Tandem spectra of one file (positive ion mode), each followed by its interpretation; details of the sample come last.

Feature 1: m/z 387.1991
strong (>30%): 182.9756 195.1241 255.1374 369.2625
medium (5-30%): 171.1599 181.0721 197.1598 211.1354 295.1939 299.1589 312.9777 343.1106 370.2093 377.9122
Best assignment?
Ion formula probably C17H32NaO8+. A better scan would help confirm this. RT = 3.4 min

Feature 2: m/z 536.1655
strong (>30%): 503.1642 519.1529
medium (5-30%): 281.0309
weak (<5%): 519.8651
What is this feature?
Reads as siloxane background ion. A better scan would help confirm this. Confidence 0.93. RT = 3.4 min

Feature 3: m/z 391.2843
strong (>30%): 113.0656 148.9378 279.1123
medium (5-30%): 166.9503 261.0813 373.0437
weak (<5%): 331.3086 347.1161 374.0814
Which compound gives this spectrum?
Ion formula probably C24H39O4+. A better scan would help confirm this. Some main peaks are unassigned, so the spectrum may be mixed. RT = 3.5 min

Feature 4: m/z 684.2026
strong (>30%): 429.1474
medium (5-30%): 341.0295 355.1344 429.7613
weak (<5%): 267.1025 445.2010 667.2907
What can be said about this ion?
Reads as siloxane background ion. A better scan would help confirm this. Confidence 0.93. RT = 3.5 min

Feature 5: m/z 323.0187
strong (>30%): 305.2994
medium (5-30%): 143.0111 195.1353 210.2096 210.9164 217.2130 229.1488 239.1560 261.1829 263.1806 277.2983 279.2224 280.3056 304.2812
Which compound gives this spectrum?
Ion formula probably C9H13N2O7P2+. RT = 3.6 min

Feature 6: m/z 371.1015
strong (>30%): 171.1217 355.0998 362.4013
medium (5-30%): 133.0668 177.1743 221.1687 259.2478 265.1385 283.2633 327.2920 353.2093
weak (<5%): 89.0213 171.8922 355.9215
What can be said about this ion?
Reads as siloxane background ion. A better scan would help confirm this. Confidence 0.93. RT = 3.6 min

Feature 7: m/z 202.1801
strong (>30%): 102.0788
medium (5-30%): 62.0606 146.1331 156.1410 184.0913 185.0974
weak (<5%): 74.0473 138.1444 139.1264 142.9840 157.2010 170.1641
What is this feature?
Ion formula probably C11H24NO2+. Some main peaks are unassigned, so the spectrum may be mixed. RT = 3.7 min

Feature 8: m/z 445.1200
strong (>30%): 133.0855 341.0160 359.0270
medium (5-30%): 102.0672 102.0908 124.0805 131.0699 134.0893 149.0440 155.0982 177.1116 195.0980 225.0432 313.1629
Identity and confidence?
Reads as siloxane background ion. Confidence 0.95. RT = 3.7 min

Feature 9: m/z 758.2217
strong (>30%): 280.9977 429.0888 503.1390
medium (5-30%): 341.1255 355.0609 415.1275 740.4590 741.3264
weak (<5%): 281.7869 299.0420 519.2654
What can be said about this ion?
Reads as siloxane background ion. A better scan would help confirm this. Confidence 0.93. RT = 3.7 min

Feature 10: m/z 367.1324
strong (>30%): 160.0422 [C6H10NO2S+] 217.0635
medium (5-30%): 90.0549 [C3H8NO2+] 114.0370 [C5H8NS+] 116.0704 [C5H10NO2+] 176.0701 [C10H10NO2+] 200.0369 [C8H10NO3S+] 208.0962 [C11H14NO3+] 220.0420 [C11H10NO2S+] 232.0630 [C9H14NO4S+] 234.0575 [C12H12NO2S+] 317.0948 [C16H17N2O3S+ loss of CH6O2] 335.1052 [C16H19N2O4S+ loss of CH4O]
weak (<5%): 203.0810 [C11H11N2O2+]
Which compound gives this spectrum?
Tentatively COC(=O)C(NC(=O)Cc1ccccc1)C1NC(C(=O)O)C(C)(C)S1 or a related isomer (C17H22N2O5S, [M+H]+). Class: Carboxylic acids and derivatives. Confidence 0.52. RT = 3.7 min.
Candidates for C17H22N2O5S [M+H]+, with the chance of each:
COC(=O)C(NC(=O)Cc1ccccc1)C1NC(C(=O)O)C(C)(C)S1 0.42
other 0.58

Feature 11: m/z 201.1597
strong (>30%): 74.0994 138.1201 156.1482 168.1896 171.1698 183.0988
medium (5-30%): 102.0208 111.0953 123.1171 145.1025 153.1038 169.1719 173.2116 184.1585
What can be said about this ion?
Ion formula probably C10H21N2O2+. A better scan would help confirm this. Some main peaks are unassigned, so the spectrum may be mixed. RT = 3.8 min

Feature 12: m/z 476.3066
strong (>30%): 133.0855 [C6H13O3+]
medium (5-30%): 177.1114 [C8H17O4+] 459.2779 [C20H43O11+ loss of NH3]
weak (<5%): 100.1118 131.0698 [C6H11O3+] 175.0956 221.1374
What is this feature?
[M+NH4]+ of C20H42O11, probably decaethylene glycol, OCCOCCOCCOCCOCCOCCOCCOCCOCCOCCO. Class: Organooxygen compounds. Confidence 0.87. RT = 3.8 min.
Candidates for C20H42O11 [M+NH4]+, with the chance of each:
decaethylene glycol, OCCOCCOCCOCCOCCOCCOCCOCCOCCOCCO 0.87
other 0.13

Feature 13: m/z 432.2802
strong (>30%): 133.0854 [C6H13O3+]
medium (5-30%): 100.1118 177.1114 [C8H17O4+] 415.2523 [C18H39O10+ loss of NH3]
weak (<5%): 98.9840 131.0697 175.0956 221.1369 371.2271
Which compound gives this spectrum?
[M+NH4]+ of C18H38O10, probably Nonaethylene glycol, OCCOCCOCCOCCOCCOCCOCCOCCOCCO. Confidence 0.77. RT = 3.8 min.
Candidates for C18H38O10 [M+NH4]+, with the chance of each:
Nonaethylene glycol, OCCOCCOCCOCCOCCOCCOCCOCCOCCO 0.77
other 0.23

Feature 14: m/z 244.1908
strong (>30%): 132.1014 [C6H14NO2+] 226.1791 [C13H24NO2+ loss of H2O] 244.1946
medium (5-30%): 115.0383 [C5H7O3+] 123.0801 [C8H11O+] 130.0846 139.0749 163.1479 [C12H19+ loss of CH7NO3] 180.1740 [C12H22N+ loss of CH2O2 + H2O] 198.0538 198.1839 [C12H24NO+ loss of CH2O2] 202.1068 208.1689 [C13H22NO+ loss of 2 H2O] 209.1160
Annotation?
Likely formula C13H25NO3 ([M+H]+, ion C13H26NO3+). Confidence 0.82. RT = 3.9 min

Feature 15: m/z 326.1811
strong (>30%): 133.0855 [C6H13O3+] 221.1012 [C9H17O6+] 309.1534 [C13H25O8+ loss of NH3] 326.1805 [C13H28NO8+ (precursor)]
medium (5-30%): 133.0492 [C5H9O4+] 177.0752 [C7H13O5+] 177.1114 [C8H17O4+] 221.1377 [C10H21O5+]
weak (<5%): 265.1272
Which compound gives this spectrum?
[M+NH4]+ of C13H24O8; best candidate, uncertain: 1,3,6,9,12,15,18-heptaoxacycloicosan-2-one, O=C1OCCOCCOCCOCCOCCOCCO1. Confidence 0.70. RT = 4.0 min.
Candidates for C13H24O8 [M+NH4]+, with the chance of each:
1,3,6,9,12,15,18-heptaoxacycloicosan-2-one, O=C1OCCOCCOCCOCCOCCOCCO1 0.70
1,4,7,10,13,16-hexaoxacyclooctadecane-2-carboxylic acid, O=C(O)C1COCCOCCOCCOCCOCCO1 0.05
other 0.25

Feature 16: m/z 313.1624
strong (>30%): 181.0829 [C8H14NaO3+] 313.1610 [C14H26NaO6+ (precursor)]
medium (5-30%): 123.0412 [C5H8NaO2+] 138.0647 183.0621 [C7H12NaO4+] 195.0983 [C9H16NaO3+] 255.1193 [C11H20NaO5+ loss of C3H6O]
weak (<5%): 95.0464 137.0568 [C6H10NaO2+] 151.0721 239.1246 283.1142
Best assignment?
Likely formula C14H26O6 ([M+Na]+, ion C14H26NaO6+). Confidence 0.88. RT = 4.0 min

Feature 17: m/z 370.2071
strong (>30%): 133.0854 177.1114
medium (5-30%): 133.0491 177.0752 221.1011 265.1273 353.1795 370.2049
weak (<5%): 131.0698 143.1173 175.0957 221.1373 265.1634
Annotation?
Neutral losses: NH3 to 353.1795. Candidate ion formulas, none certain: C15H32NO9+ 0.73. The first would be C15H28O9 as [M+NH4]+. Assuming C15H32NO9+: fragment formulas: 353.1795 C15H29O9+, 265.1273 C11H21O7+, 221.1011 C9H17O6+, 177.1114 C8H17O4+, 177.0752 C7H13O5+, 133.0854 C6H13O3+, 133.0491 C5H9O4+. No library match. RT = 4.1 min

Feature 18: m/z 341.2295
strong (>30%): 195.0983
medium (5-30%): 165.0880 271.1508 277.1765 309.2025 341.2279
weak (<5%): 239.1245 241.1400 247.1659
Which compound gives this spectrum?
No formula scored well. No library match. RT = 4.2 min

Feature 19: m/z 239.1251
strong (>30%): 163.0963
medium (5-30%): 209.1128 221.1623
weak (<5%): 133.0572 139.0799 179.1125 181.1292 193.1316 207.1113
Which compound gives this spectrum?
No formula scored well. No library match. RT = 4.2 min

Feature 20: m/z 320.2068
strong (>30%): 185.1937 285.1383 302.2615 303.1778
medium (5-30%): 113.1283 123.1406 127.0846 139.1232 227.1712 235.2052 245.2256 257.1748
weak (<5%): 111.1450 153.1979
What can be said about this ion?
Ion formula C15H30NO6+; adduct and structure open. A better scan would help confirm this. Some main peaks are unassigned, so the spectrum may be mixed. RT = 4.3 min

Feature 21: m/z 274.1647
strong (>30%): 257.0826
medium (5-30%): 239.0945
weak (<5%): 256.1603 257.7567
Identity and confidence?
Ion formula C13H24NO5+; adduct and structure open. A better scan would help confirm this. Some main peaks are unassigned, so the spectrum may be mixed. RT = 4.3 min

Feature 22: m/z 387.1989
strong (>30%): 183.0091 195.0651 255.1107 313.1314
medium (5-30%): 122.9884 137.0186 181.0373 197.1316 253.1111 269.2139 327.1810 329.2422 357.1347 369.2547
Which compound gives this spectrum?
Ion formula probably C17H32NaO8+. A better scan would help confirm this. Some main peaks are unassigned, so the spectrum may be mixed. RT = 4.4 min

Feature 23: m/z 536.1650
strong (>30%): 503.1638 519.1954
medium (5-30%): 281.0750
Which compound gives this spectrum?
Reads as siloxane background ion. A better scan would help confirm this. Confidence 0.93. RT = 4.5 min

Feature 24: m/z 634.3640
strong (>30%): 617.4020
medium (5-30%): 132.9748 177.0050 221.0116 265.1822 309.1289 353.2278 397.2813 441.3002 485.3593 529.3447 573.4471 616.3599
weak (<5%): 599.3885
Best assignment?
Ion formula C27H56NO15+; adduct and structure open. A better scan would help confirm this. Some main peaks are unassigned, so the spectrum may be mixed. RT = 4.5 min

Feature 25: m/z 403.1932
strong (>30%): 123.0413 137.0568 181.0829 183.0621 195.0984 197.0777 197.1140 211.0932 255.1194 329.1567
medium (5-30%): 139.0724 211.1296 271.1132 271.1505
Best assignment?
Neutral losses: C5H8O4 to 271.1505. No formula scored well. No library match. RT = 4.5 min

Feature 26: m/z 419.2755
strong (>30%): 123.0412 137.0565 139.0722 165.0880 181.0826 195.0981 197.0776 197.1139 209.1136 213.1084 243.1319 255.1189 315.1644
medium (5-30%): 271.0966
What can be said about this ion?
No formula scored well. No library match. RT = 4.5 min

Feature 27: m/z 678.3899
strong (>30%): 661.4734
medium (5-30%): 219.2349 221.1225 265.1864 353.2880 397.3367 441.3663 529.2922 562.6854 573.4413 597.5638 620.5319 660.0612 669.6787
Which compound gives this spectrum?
Ion formula C29H60NO16+; adduct and structure open. A better scan would help confirm this. Some main peaks are unassigned, so the spectrum may be mixed. RT = 4.6 min

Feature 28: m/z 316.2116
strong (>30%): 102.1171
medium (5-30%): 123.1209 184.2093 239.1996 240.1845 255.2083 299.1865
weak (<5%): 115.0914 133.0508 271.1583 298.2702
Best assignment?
Ion formula probably C16H30NO5+. Some main peaks are unassigned, so the spectrum may be mixed. RT = 4.6 min

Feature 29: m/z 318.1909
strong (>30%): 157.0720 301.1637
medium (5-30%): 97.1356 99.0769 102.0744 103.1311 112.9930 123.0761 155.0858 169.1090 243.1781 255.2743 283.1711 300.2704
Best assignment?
Neutral losses: NH3 to 301.1637. Candidate ion formulas, none certain: C15H28NO6+ 0.53. Assuming C15H28NO6+: peaks explained: 301.1637 C15H25O6+, 155.0858 C12H11+. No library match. RT = 4.7 min

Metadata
Species: Homo sapiens
Instrument: LTQ Orbitrap Velos
Study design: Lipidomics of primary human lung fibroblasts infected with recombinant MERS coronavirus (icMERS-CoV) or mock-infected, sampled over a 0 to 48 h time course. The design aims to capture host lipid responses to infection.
Sample metadata: treatment: icMERS-CoV infection; method: lipidomics LC-MS/MS, HSST3 column, positive mode; time: 12 h; material: primary lung fibroblasts
Dataset: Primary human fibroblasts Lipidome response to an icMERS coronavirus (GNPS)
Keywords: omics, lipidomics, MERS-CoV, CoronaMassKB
